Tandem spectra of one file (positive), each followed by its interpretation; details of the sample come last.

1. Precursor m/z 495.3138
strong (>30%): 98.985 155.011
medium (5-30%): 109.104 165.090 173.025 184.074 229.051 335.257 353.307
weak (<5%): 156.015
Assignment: Ion C24H48O8P+, likely [M+H]+ of C24H47O8P; structure open. (p = 0.89). tR 474 s.
Peak formulas, by exact mass: m/z 98.985 H4O4P+; m/z 155.011 C3H8O5P+; m/z 353.307 C22H41O3+

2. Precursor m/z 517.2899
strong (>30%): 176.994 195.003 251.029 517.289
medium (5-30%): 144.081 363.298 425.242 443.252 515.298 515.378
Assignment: Ion formula probably C24H47NaO8P+. This scan alone may not settle the call. (p = 0.83). tR 477 s.
Peak formulas, by exact mass: m/z 176.994 C3H7NaO5P+; m/z 251.029 C6H13NaO7P+; m/z 517.289 C24H47NaO8P+ precursor

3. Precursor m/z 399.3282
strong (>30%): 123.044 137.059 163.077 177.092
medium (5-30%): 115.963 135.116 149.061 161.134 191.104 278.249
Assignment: Ion formula probably C27H43O2+. (p = 0.87). tR 477 s.
Possible structures for C27H42O2 [M+H]+ (probability): CC(C)=CCCC(C)=CCCC(C)CCCC1(C)CCc2cc(O)cc(C)c2O1, p=0.38; heneicosatrienylresorcinol, CCCCCCCCCCCCCCCC=CC=CC=Cc1c(O)cccc1O, p=0.03; something else, p=0.59
Peak formulas, by exact mass: m/z 123.044 C7H7O2+; m/z 149.061 C9H9O2+; m/z 161.134 C12H17+; m/z 163.077 C10H11O2+; m/z 177.092 C11H13O2+

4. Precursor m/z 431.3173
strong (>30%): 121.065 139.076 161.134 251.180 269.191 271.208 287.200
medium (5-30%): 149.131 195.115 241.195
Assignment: [M+H]+ of C27H42O4; probably Ruscogenin, CC1CCC2(OC1)OC1CC3C4CC=C5CC(O)CC(O)C5(C)C4CCC3(C)C1C2C or a near isomer. tR 478 s.

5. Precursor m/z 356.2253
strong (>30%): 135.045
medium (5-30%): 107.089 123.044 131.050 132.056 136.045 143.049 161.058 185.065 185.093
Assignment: Ion formula C22H30NO3+; adduct and structure open. Class: Benzodioxoles. This scan alone may not settle the call. (p = 0.96). tR 480 s.
Peak formulas, by exact mass: m/z 123.044 C7H7O2+; m/z 131.050 C9H7O+; m/z 135.045 C8H7O2+

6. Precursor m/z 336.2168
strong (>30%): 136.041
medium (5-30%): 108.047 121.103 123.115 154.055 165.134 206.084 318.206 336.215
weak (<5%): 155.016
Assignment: Tentatively 5-(dodecanoylamino)-2-hydroxybenzoic acid, CCCCCCCCCCCC(=O)Nc1ccc(O)c(C(=O)O)c1 or a related isomer (C19H29NO4, [M+H]+). This scan alone may not settle the call. (p = 0.51). tR 480 s.
Possible structures for C19H29NO4 [M+H]+ (probability): 5-(dodecanoylamino)-2-hydroxybenzoic acid, CCCCCCCCCCCC(=O)Nc1ccc(O)c(C(=O)O)c1, p=0.51; something else, p=0.49
Peak formulas, by exact mass: m/z 136.041 C7H6NO2+

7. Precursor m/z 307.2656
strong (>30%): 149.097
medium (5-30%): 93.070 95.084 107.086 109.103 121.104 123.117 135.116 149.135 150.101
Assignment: Tentatively the lipid FA 20:3 (C20H34O2, [M+H]+). (p = 0.63). tR 483 s.
Peak formulas, by exact mass: m/z 93.070 C7H9+; m/z 107.086 C8H11+; m/z 109.103 C8H13+; m/z 123.117 C9H15+; m/z 149.097 C10H13O+

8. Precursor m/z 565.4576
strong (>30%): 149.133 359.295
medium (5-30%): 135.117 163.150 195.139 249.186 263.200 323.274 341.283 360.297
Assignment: Low-mass fragments fit 163.150 C12H19+, 149.133 C11H17+, 135.117 C10H15+. Ranked ion formulas (unconfirmed): C33H61N2O5+ (94% of fragment height). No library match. tR 488 s.

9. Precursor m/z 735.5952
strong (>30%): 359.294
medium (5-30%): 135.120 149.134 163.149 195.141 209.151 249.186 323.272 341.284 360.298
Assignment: Tentatively CC(CCC(=O)OC1CCC2(C)C(CCC3C2CCC2(C)C(C(C)CCC(=O)O)CCC32)C1)C1CCC2C3CCC4CC(O)CCC4(C)C3CCC12C or a related isomer (C48H78O5, [M+H]+). (p = 0.51). tR 489 s.
Possible structures for C48H78O5 [M+H]+ (probability): CC(CCC(=O)OC1CCC2(C)C(CCC3C2CCC2(C)C(C(C)CCC(=O)O)CCC32)C1)C1CCC2C3CCC4CC(O)CCC4(C)C3CCC12C, p=0.25; CC(CCC(=O)OC(=O)CCC(C)C1CCC2C3CCC4CC(O)CCC4(C)C3CCC12C)C1CCC2C3CCC4CC(O)CCC4(C)C3CCC12C, p=0.04; something else, p=0.71
Peak formulas, by exact mass: m/z 149.134 C11H17+; m/z 163.149 C12H19+; m/z 249.186 C16H25O2+; m/z 341.284 C24H37O+; m/z 359.294 C24H39O2+

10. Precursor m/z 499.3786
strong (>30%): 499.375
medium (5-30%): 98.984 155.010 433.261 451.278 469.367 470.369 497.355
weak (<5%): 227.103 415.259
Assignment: Losses from the precursor: CH2O to 469.367. No confident formula. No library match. tR 491 s.

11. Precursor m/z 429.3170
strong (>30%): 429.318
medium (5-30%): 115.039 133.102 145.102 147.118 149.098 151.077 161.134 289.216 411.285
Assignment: Low-mass fragments fit 161.134 C12H17+, 149.098 C10H13O+, 147.118 C11H15+, 145.102 C11H13+, 133.102 C10H13+. No confident formula. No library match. tR 493 s.

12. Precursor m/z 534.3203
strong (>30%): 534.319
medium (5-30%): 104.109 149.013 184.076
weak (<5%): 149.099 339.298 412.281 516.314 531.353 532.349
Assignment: Ion formula C26H49NO8P+; adduct and structure open. This scan alone may not settle the call. tR 493 s.

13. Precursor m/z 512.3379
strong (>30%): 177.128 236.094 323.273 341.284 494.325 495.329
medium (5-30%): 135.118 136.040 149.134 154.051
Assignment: Ion C31H46NO5+, likely [M+H]+ of C31H45NO5; structure open. (p = 0.98). tR 494 s.
Possible structures for C31H45NO5 [M+H]+ (probability): CC(CCC(=O)Nc1ccc(O)c(C(=O)O)c1)C1CCC2C3CCC4CC(O)CCC4(C)C3CCC12C (in silico), p=0.20; CC(CCC(=O)Nc1ccc(O)c(C(=O)O)c1)C1CCC2C3C(O)CC4CCCCC4(C)C3CCC12C, p=0.05; something else, p=0.75
Peak formulas, by exact mass: m/z 135.118 C10H15+; m/z 136.040 C7H6NO2+; m/z 149.134 C11H17+; m/z 154.051 C7H8NO3+; m/z 177.128 C12H17O+; m/z 236.094 C12H14NO4+; m/z 323.273 C24H35+; m/z 341.284 C24H37O+

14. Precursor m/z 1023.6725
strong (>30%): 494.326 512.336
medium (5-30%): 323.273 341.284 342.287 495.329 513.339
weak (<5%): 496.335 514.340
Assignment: Ion formula probably C62H91N2O10+. (p = 0.90). tR 495 s.
Peak formulas, by exact mass: m/z 512.336 C38H42N+

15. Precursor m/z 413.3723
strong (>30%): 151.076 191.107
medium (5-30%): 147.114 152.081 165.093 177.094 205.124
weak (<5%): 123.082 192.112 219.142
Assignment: Ion formula probably C24H49N2O3+. This scan alone may not settle the call. (p = 0.50). tR 499 s.
Possible structures for C24H48N2O3 [M+H]+ (probability): Lys-C18:0, CCCCCCCCCCCCCCCCCC(=O)NC(CCCCN)C(=O)O, p=0.16; 2-amino-6-(octadecanoylamino)hexanoic acid, CCCCCCCCCCCCCCCCCC(=O)NCCCCC(N)C(=O)O, p=0.07; something else, p=0.77
Peak formulas, by exact mass: m/z 147.114 C6H15N2O2+; m/z 151.076 C9H11O2+; m/z 165.093 C10H13O2+; m/z 191.107 C12H15O2+; m/z 205.124 C13H17O2+

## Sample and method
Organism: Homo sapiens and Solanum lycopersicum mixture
Acquired on: maXis
Sample: material: mixture of human serum (NIST SRM 1950), human fecal extracts and tomato seedling extract; extract: 70/30 methanol/water, SPE Oasis HLB; serum percent: 0
Project: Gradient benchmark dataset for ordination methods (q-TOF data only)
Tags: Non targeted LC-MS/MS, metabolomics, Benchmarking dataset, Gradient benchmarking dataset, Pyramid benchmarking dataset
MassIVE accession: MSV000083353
